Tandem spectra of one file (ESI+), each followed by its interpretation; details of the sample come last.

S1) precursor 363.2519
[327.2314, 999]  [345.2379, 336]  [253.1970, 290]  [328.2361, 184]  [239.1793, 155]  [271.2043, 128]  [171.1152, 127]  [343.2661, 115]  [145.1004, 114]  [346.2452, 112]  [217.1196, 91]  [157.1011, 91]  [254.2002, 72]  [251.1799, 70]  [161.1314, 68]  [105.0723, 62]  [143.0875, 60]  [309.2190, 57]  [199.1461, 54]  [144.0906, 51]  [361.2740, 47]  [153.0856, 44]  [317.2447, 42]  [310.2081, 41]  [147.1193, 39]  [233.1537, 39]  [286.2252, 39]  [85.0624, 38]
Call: Composition C22H35O4+; not identified further. This scan alone may not settle the call. RT = 4.6 min

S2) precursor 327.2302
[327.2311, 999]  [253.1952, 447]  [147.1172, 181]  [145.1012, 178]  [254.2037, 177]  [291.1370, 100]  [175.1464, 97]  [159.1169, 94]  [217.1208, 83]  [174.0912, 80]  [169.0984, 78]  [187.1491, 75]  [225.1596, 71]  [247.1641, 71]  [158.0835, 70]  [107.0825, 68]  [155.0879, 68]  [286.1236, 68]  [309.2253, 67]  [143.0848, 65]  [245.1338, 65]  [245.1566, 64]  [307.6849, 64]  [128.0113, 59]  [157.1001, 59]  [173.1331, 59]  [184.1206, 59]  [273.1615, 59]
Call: Ion formula probably C22H31O2+. RT = 4.6 min

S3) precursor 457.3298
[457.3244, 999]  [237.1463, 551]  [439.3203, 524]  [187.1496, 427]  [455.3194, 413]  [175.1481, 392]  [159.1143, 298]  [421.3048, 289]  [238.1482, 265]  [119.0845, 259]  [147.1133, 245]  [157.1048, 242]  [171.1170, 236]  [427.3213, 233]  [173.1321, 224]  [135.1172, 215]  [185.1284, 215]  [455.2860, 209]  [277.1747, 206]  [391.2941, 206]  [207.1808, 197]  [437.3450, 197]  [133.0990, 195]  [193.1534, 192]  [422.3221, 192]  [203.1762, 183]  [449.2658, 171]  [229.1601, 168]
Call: By mass alone: 173.1321 C13H17+, 171.1170 C13H15+, 119.0845 C9H11+. RT = 4.6 min

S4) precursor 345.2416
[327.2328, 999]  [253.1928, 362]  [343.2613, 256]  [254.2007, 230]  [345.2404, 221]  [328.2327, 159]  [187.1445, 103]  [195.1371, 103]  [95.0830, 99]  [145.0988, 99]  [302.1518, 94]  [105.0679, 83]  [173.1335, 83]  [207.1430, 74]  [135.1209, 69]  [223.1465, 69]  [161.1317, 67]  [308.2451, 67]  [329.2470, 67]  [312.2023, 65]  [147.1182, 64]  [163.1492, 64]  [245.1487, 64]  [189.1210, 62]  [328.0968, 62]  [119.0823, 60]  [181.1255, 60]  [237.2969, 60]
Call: Composition C22H33O3+; not identified further. RT = 4.7 min

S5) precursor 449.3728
[449.3721, 999] [C27H49N2O3+ precursor]  [414.3352, 399] [C27H44NO2+]  [396.3251, 372] [C27H42NO+]  [431.3621, 275] [C27H47N2O2+]  [413.3517, 112] [C27H45N2O+]  [432.3629, 111]  [415.3392, 103]  [397.3297, 102]  [355.2625, 101]  [373.2743, 96]  [447.2488, 42]  [446.7800, 34]  [295.2403, 27]  [173.1313, 26] [C13H17+]  [414.2760, 26]  [159.1182, 25]  [447.2830, 23]  [321.2549, 22] [C24H33+]  [337.2523, 22]  [374.2709, 21]  [433.3575, 21]  [446.2800, 20]  [161.1301, 19]  [431.2792, 19]  [121.1011, 18] [C9H13+]  [215.1794, 18] [C16H23+]  [175.1467, 18] [C13H19+]  [396.2716, 16]
Call: Ion formula probably C27H49N2O3+. This scan alone may not settle the call. (p = 0.83). RT = 4.7 min

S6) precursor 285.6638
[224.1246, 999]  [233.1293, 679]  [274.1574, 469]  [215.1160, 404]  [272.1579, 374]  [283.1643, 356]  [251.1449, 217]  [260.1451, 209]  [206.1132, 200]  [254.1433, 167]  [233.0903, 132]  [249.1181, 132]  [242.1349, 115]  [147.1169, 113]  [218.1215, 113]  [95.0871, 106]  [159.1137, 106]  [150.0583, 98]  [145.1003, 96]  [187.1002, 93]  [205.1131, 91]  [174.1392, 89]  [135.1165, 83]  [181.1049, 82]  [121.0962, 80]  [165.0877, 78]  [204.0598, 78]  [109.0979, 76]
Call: No confident match or formula. RT = 4.7 min

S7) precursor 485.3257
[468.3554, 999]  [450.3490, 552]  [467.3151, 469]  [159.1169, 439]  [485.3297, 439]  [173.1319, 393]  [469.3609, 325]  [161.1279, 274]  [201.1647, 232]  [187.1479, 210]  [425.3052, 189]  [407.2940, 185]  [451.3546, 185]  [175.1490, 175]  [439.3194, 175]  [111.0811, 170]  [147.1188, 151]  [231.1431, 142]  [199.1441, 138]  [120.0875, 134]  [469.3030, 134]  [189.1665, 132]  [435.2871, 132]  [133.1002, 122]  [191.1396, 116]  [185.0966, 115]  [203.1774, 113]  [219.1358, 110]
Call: Composition C30H45O5+; not identified further. RT = 4.7 min

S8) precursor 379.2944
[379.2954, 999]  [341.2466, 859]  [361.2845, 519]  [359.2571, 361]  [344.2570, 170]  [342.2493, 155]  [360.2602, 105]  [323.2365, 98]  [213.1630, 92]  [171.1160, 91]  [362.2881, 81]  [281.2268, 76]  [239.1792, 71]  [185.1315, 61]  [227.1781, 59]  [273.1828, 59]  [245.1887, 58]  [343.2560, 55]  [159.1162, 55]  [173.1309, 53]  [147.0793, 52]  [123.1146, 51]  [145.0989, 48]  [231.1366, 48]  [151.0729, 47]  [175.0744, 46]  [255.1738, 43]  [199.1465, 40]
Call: Ion formula probably C22H39N2O3+. This scan alone may not settle the call. RT = 4.8 min

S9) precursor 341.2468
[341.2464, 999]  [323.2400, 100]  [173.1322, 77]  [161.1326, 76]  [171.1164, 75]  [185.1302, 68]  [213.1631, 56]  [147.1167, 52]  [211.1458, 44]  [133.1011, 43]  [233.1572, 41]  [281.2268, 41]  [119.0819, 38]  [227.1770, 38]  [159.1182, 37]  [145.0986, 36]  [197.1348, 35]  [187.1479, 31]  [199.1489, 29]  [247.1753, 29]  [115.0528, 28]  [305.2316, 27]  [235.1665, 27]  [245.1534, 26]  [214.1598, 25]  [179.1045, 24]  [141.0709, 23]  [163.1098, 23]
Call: Composition C23H33O2+; not identified further. RT = 4.8 min

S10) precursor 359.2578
[341.2459, 999] [C23H33O2+]  [359.2580, 446] [C23H35O3+ precursor]  [342.2505, 211]  [171.1165, 132] [C13H15+]  [323.2368, 113] [C23H31O+]  [231.1389, 106]  [163.0752, 101] [C10H11O2+]  [173.1310, 89] [C13H17+]  [119.0887, 84]  [357.2731, 76]  [198.1384, 75]  [129.0700, 73] [C10H9+]  [259.1740, 72]  [95.0844, 68] [C7H11+]  [133.1023, 59]  [239.1805, 58]  [185.1296, 56]  [213.1758, 49]  [121.0975, 48]  [147.0773, 47]  [135.0799, 46] [C9H11O+]  [247.1714, 46]  [305.2245, 45] [C23H29+]  [145.0829, 44]  [245.1867, 44]  [157.0997, 41] [C12H13+]  [131.0878, 40]  [269.1828, 39]
Call: Composition C23H35O3+; not identified further. (p = 1.00). RT = 4.8 min.
Chance of each structure for C23H38O5 [M+H-2H2O]+: Norcholic acid, CC(CC(=O)O)C1CCC2C3C(O)CC4CC(O)CCC4(C)C3CC(O)C12C 0.21 | not listed 0.79

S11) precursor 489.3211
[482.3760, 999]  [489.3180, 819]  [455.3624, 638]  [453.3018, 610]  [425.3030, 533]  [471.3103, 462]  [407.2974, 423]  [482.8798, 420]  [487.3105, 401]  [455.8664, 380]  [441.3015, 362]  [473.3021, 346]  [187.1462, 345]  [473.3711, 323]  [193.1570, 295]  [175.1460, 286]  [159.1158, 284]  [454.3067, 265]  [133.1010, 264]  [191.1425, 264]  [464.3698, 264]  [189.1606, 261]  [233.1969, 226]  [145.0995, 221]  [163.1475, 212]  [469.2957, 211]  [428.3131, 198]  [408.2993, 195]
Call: Composition C29H45O6+; not identified further. This scan alone may not settle the call. Some main peaks are unassigned, so the spectrum may be mixed. RT = 4.8 min

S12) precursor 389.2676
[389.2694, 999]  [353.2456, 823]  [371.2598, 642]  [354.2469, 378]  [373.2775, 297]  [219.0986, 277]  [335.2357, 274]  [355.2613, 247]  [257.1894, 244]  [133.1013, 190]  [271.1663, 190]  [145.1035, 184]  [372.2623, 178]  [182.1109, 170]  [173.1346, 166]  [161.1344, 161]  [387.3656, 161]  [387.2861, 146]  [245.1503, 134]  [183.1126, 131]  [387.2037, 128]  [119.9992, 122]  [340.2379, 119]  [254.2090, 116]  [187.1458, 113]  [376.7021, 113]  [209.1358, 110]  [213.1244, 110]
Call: Composition C24H37O4+; not identified further. RT = 4.8 min

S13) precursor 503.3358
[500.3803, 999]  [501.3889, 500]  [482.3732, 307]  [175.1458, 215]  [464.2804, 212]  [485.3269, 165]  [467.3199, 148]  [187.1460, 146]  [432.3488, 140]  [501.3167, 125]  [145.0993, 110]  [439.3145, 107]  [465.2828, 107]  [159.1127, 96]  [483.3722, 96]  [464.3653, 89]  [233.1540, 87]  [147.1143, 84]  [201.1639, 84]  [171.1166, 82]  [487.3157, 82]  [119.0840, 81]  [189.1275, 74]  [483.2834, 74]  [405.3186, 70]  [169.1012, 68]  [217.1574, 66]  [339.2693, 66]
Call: Ion formula probably C30H47O6+. Some main peaks are unassigned, so the spectrum may be mixed. RT = 4.8 min

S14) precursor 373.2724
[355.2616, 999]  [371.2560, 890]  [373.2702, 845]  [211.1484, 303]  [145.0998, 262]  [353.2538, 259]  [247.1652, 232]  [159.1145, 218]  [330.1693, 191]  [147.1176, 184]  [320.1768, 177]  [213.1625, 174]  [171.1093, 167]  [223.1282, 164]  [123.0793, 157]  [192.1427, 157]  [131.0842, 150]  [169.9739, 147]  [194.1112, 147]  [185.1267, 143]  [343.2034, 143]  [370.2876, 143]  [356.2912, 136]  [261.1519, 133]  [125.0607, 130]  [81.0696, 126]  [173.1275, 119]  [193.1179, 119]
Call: Composition C24H37O3+; not identified further. RT = 4.8 min

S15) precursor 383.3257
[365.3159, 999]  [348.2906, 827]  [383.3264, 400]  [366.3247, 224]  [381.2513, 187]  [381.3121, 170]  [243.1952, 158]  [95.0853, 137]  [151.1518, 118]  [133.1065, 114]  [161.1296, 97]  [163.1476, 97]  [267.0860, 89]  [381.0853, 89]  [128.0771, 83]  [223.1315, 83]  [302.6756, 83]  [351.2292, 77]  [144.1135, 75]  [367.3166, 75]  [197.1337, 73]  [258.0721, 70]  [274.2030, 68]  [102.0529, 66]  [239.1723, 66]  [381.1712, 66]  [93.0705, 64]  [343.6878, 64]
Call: Ion formula probably C22H43N2O3+. RT = 4.9 min

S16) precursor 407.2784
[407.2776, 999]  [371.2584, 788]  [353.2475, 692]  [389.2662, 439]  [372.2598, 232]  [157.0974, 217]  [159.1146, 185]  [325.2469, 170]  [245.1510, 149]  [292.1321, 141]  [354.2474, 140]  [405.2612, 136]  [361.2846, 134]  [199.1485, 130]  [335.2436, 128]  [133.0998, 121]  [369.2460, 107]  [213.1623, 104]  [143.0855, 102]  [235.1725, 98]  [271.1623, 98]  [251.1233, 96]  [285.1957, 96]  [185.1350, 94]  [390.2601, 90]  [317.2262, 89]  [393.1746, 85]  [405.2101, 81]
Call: Composition C24H39O5+; not identified further. RT = 4.9 min

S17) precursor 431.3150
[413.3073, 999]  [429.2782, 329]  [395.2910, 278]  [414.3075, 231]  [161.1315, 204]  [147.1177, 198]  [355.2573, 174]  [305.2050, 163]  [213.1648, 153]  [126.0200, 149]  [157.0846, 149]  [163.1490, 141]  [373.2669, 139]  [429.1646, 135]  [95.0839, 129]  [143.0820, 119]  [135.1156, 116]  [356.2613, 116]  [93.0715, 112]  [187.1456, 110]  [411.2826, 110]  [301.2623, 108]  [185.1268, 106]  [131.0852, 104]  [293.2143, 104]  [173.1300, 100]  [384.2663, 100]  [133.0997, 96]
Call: Composition C27H43O4+; not identified further. RT = 4.9 min

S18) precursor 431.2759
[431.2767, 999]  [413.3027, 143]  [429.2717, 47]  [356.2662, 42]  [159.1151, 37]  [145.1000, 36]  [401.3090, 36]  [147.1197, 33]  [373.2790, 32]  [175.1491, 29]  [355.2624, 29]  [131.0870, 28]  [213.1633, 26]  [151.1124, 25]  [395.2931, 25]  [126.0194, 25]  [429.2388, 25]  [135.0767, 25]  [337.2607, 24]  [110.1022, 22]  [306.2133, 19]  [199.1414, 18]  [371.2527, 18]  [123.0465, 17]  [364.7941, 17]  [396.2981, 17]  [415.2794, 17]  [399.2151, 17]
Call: Ion formula probably C24H40NaO5+. RT = 4.9 min

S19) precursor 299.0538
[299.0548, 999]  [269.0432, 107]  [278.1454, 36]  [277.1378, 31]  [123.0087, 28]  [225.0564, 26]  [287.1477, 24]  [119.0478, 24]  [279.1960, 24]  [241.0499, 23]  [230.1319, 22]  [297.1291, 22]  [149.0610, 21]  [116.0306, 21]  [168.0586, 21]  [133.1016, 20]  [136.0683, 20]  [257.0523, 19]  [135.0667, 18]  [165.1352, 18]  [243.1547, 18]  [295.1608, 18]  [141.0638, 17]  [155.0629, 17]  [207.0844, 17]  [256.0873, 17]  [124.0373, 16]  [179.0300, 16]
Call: Ion formula probably C16H11O6+. RT = 4.9 min

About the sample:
Source: Mus musculus
Instrument: Bruker impact HD (Q-TOF)
Preparation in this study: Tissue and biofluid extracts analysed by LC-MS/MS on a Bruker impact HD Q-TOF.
Time: embryonic day 17.5
Treatment: saline (vehicle control)
Material: feces
Dataset: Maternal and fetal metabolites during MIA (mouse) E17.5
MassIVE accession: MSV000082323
